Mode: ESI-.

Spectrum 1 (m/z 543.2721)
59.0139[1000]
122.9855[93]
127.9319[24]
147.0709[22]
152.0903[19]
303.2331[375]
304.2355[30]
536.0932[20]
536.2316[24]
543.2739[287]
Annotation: Formula candidates: C27H44O9P-, score 0.82. The first would be C27H45O9P as [M-H]-. Assuming C27H44O9P-: peaks explained: 303.2331 C20H31O2-, 122.9855 C2H4O4P-, 59.0139 C2H3O2-.

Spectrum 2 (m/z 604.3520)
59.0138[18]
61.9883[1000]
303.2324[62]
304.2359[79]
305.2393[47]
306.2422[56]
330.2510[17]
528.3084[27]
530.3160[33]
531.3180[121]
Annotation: Tentative composition C30H53NO9P-. The selected precursor is its M+2 isotope peak.

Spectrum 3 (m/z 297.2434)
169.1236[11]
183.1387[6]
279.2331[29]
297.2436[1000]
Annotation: Likely formula C18H34O3 ([M-H]-, ion C18H33O3-). Likely class: Fatty Acyls.
Peak formulas, by exact mass: m/z 169.1236 C10H17O2- | m/z 183.1387 C11H19O2- | m/z 279.2331 C18H31O2- | m/z 297.2436 precursor
